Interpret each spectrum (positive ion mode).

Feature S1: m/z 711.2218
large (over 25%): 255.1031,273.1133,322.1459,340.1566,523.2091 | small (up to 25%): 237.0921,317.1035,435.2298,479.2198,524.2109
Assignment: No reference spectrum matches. Candidate ion formulas, none certain: C38H35N2O12+ (score 0.09, explains 100%). Elutes at 130 s.

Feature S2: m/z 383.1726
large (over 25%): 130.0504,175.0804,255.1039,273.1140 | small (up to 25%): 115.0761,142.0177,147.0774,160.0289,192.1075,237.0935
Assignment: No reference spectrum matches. Formula: undetermined. Low-mass fragments fit 130.0504 C5H8NO3+, 115.0761 C6H11O2+. Elutes at 130 s.

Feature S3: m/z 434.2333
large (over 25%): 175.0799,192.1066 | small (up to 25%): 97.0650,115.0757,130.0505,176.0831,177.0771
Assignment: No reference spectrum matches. Candidate ion formulas, none certain: C19H36N3O6S+ (score 0.17, explains 97%). Low-mass fragments fit 130.0505 C5H8NO3+, 115.0757 C6H11O2+. Elutes at 131 s.

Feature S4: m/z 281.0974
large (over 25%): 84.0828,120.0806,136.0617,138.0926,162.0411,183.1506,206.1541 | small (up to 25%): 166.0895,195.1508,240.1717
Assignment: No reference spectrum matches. Formula: undetermined. Low-mass fragments fit 138.0926 C8H12NO+. Elutes at 134 s.

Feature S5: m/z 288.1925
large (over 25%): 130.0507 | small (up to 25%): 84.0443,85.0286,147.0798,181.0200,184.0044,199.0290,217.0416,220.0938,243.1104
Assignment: Tentative composition C13H26N3O4+. Class: Carboxylic acids and derivatives. Estimated probability 0.59. Elutes at 135 s.
Structure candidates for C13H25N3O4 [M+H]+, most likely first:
NCCCCCCCC(=O)NC(CCC(N)=O)C(=O)O (in silico): 5%
5-amino-2-(heptan-2-ylcarbamoylamino)-5-oxopentanoic acid, CCCCCC(C)NC(=O)NC(CCC(N)=O)C(=O)O: 3%
something else: 92%

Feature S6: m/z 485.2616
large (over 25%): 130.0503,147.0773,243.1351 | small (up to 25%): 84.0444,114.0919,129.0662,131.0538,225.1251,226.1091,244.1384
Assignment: Tentative composition C22H37N4O8+. Class: Carboxylic acids and derivatives. Estimated probability 0.83. Elutes at 135 s.

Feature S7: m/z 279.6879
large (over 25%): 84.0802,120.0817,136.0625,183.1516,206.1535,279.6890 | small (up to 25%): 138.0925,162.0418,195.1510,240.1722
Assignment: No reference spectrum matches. Formula: undetermined. Elutes at 136 s.

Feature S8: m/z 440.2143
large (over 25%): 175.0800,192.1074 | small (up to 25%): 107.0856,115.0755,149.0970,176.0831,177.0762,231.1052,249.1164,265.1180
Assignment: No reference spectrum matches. Formula: undetermined. Low-mass fragments fit 149.0970 C10H13O+, 107.0856 C8H11+. Elutes at 138 s.

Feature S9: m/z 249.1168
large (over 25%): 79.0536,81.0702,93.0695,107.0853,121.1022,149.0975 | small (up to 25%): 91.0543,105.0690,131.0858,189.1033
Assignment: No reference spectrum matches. Formula: undetermined. Low-mass fragments fit 121.1022 C9H13+, 107.0853 C8H11+, 93.0695 C7H9+. Elutes at 143 s.

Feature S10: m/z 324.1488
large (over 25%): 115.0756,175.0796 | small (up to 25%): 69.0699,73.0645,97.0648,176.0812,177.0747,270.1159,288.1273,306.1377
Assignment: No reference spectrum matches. Candidate ion formulas, none certain: C13H26NO6S+ (score 0.61, explains 79%). The first would be C13H25NO6S as [M+H]+. Low-mass fragments fit 69.0699 C5H9+. Elutes at 146 s.

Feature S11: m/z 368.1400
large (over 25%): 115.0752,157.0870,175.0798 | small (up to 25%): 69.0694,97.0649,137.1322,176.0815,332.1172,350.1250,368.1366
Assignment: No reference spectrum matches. Formula: undetermined. Low-mass fragments fit 157.0870 C8H13O3+, 137.1322 C10H17+, 69.0694 C5H9+. Elutes at 147 s.

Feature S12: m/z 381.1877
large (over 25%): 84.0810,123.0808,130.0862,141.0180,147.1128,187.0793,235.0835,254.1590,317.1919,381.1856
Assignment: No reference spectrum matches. Formula: undetermined. Low-mass fragments fit 147.1128 C6H15N2O2+, 84.0810 C5H10N+. Possible markers: 84.0810 (lysine or pipecolate immonium). Elutes at 149 s.

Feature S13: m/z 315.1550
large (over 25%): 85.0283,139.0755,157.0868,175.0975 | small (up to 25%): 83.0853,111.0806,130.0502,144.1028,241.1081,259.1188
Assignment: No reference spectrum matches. Candidate ion formulas, none certain: C14H23N2O6+ (score 0.13, explains 97%). Low-mass fragments fit 157.0868 C8H13O3+, 144.1028 C7H14NO2+, 85.0283 C4H5O2+. Elutes at 151 s.

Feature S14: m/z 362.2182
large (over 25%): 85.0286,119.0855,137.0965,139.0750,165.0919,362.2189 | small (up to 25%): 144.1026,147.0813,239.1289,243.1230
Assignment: Likely the lipid CAR 10:1;O3 (C17H31NO7, [M+H]+). Estimated probability 0.75. Elutes at 161 s.

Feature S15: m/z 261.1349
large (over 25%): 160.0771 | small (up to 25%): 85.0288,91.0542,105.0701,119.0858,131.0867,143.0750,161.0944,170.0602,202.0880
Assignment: Composition C12H21O6+; not identified further. This scan alone may not settle the call. Some main peaks are unassigned, so the spectrum may be mixed. Elutes at 171 s.

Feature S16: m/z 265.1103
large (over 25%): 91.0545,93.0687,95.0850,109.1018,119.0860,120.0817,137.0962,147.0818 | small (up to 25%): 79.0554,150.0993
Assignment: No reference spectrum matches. Formula: undetermined. Low-mass fragments fit 120.0817 C8H10N+, 119.0860 C9H11+, 109.1018 C8H13+. Possible markers: 120.0817 (phenylalanine immonium). Elutes at 176 s.

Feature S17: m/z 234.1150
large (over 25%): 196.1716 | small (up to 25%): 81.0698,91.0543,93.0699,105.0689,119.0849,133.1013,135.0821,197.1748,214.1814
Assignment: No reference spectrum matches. Formula: undetermined. Low-mass fragments fit 81.0698 C6H9+. Elutes at 187 s.

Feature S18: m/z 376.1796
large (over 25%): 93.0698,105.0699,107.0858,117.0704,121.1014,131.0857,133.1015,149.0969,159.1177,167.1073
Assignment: Tentative composition C17H30NO6S+. Estimated probability 0.78. Elutes at 188 s.

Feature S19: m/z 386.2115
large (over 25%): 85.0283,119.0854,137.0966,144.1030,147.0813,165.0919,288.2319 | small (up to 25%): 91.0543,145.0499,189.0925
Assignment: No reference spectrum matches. Formula: undetermined. Low-mass fragments fit 137.0966 C9H13O+, 119.0854 C9H11+, 85.0283 C4H5O2+. Elutes at 190 s.

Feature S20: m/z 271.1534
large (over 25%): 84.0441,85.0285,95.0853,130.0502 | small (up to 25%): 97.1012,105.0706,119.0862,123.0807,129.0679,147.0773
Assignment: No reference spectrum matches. Formula: undetermined. Low-mass fragments fit 95.0853 C7H11+, 85.0285 C4H5O2+, 84.0441 C4H6NO+. Possible markers: 84.0441 (glutamate or glutamine fragment). Elutes at 192 s.

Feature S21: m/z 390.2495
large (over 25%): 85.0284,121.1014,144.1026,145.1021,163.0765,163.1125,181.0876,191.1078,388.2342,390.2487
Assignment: C19H36NO7+; most likely C19H35NO7 as [M+H]+. No structure assigned. This scan alone may not settle the call. Estimated probability 0.84. Elutes at 193 s.

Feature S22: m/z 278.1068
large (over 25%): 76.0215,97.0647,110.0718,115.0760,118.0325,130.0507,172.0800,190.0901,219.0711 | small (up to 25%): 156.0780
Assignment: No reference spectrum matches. Formula: undetermined. Low-mass fragments fit 130.0507 C5H8NO3+, 115.0760 C6H11O2+. Elutes at 195 s.

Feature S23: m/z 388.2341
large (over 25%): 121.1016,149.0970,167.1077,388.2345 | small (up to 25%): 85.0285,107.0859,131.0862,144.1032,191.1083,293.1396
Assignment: Tentatively the lipid CAR 12:2;O3 (C19H33NO7, [M+H]+). Estimated probability 0.56. Elutes at 199 s.

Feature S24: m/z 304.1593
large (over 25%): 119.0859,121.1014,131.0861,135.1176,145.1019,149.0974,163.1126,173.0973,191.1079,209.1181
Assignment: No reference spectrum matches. Candidate ion formulas, none certain: C14H26NO4S+ (score 0.75, explains 100%). The first would be C14H25NO4S as [M+H]+. Low-mass fragments fit 145.1019 C11H13+, 131.0861 C10H11+, 121.1014 C9H13+. Elutes at 209 s.

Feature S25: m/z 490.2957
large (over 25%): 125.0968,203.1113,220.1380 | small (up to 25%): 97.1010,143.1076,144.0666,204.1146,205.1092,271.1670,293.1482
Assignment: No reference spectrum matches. Formula: undetermined. Low-mass fragments fit 143.1076 C8H15O2+, 125.0968 C8H13O+, 97.1010 C7H13+. Elutes at 213 s.

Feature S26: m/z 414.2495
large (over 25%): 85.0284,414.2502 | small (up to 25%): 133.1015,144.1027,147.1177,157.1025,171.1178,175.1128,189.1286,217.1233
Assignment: Tentatively the lipid CAR 14:3;O3 (C21H35NO7, [M+H]+). Estimated probability 0.53. Elutes at 217 s.

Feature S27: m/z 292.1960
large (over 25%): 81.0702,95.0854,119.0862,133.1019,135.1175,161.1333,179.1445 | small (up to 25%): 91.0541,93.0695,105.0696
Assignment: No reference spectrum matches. Candidate ion formulas, none certain: C14H30NO3S+ (score 0.56, explains 88%). The first would be C14H29NO3S as [M+H]+. Low-mass fragments fit 91.0541 C7H7+, 81.0702 C6H9+. Possible markers: 91.0541 (benzyl or tropylium). Elutes at 224 s.

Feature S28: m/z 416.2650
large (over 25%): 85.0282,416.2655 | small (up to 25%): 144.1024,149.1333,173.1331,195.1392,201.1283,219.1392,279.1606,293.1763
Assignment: C21H38NO7+; most likely C21H37NO7 as [M+H]+. No structure assigned. Class: Fatty Acyls. Estimated probability 0.95. Elutes at 230 s.

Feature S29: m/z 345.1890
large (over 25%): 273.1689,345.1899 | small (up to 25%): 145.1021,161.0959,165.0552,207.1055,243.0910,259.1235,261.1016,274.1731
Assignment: C15H30NaO7+; most likely C15H30O7 as [M+Na]+. No structure assigned. This scan alone may not settle the call. Estimated probability 0.80. Elutes at 230 s.
Structure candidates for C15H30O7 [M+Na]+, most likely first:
CC(O)COC(C)COC(C)COC(C)COCCC(=O)O: 16%
CC(O)COC(C)COC(C)COC(C)COC(C)C(=O)O (in silico): 9%
CCCCOCCOCCOCCOCCOCCC(=O)O: 5%
something else: 70%

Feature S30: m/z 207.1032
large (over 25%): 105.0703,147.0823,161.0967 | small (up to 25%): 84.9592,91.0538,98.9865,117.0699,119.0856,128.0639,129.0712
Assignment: Composition C12H15O3+; not identified further. Some main peaks are unassigned, so the spectrum may be mixed. Elutes at 237 s.

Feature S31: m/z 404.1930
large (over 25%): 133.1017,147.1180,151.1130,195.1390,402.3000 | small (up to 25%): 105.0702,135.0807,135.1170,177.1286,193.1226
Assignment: Tentative composition C18H30NO9+. Estimated probability 0.59. Elutes at 242 s.

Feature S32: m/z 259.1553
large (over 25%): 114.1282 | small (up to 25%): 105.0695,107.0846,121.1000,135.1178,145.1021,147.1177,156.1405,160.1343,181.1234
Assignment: Tentative composition C13H23O5+. The call may need more than this one scan. Some main peaks are unassigned, so the spectrum may be mixed. Elutes at 246 s.

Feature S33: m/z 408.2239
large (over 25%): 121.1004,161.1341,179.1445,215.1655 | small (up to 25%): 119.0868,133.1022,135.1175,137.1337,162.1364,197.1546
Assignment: C18H34NO9+; most likely C18H30O9 as [M+NH4]+. No structure assigned. Estimated probability 0.93. Elutes at 250 s.

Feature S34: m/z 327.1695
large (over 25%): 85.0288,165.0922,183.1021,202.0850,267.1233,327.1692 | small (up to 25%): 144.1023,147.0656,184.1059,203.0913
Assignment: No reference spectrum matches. Formula: undetermined. Low-mass fragments fit 165.0922 C10H13O2+, 85.0288 C4H5O2+. Elutes at 252 s.

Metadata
Organism or sample type: Homo sapiens
Mass spectrometer: impact
This injection: method: C18 RP-UHPLC, positive mode, Bruker Maxis Impact; clinical group: type 1 diabetes; material: Urine
Data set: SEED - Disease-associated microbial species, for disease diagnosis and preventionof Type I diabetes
